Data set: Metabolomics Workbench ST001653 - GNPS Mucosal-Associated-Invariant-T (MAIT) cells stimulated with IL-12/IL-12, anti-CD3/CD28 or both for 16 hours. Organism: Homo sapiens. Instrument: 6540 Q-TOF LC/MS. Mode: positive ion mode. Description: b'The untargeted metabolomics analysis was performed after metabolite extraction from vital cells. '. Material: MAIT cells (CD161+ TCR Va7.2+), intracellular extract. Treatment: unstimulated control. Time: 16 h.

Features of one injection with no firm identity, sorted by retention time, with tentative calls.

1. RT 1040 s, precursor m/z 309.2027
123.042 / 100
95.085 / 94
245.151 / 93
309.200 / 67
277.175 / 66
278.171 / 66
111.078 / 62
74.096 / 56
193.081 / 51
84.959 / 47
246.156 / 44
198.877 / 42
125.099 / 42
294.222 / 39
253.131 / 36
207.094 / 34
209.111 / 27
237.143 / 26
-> No confident formula. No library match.

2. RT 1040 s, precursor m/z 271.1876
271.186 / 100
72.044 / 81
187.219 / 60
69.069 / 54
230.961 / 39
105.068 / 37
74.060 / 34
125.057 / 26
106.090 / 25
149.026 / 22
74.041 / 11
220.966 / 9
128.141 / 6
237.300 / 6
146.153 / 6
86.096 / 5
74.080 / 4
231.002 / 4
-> No confident formula. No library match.

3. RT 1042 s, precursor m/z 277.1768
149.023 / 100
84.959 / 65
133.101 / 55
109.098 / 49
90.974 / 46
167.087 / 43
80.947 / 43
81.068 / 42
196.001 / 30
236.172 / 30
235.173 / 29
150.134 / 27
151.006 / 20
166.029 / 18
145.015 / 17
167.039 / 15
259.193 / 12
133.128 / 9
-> Tentative composition C15H26NaO3+. Some main peaks are unassigned, so the spectrum may be mixed.

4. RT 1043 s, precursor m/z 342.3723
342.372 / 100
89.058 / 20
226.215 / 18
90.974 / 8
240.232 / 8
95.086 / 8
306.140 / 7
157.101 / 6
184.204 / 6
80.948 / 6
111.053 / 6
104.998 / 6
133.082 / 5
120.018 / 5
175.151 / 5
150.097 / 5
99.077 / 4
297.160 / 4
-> Tentative composition C22H48NO+. This scan alone may not settle the call.

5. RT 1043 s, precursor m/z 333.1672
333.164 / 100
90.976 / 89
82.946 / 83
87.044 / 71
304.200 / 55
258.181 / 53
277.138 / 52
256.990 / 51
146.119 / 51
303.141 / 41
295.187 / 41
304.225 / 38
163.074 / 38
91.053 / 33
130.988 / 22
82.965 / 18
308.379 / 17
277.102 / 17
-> No confident formula. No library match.

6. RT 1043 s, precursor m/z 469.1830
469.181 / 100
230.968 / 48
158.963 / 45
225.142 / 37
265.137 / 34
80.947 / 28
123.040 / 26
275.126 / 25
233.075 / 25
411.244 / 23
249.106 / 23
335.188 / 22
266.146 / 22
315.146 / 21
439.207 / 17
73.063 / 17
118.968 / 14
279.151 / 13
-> Tentative composition C24H30NaO8+. This scan alone may not settle the call. Some main peaks are unassigned, so the spectrum may be mixed.

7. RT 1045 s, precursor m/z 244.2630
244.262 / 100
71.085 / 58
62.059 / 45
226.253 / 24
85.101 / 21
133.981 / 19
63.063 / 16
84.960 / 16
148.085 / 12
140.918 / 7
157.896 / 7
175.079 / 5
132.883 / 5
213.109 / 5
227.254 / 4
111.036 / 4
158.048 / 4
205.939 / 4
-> Likely formula C15H33NO ([M+H]+, ion C15H34NO+). Confidence 0.84.
Fragment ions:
  62.059 C2H8NO+ (loss of C13H26)
  71.085 C5H11+ (loss of C10H23NO)
  85.101 C6H13+ (loss of C9H21NO)
  226.253 C15H32N+ (loss of H2O)
  244.262 C15H34NO+ (precursor)

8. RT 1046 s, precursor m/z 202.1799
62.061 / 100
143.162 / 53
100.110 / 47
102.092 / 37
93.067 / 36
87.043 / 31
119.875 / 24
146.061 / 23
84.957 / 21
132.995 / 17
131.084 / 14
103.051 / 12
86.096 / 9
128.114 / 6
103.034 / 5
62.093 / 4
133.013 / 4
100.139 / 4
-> Likely formula C11H23NO2 ([M+H]+, ion C11H24NO2+). Some main peaks are unassigned, so the spectrum may be mixed.
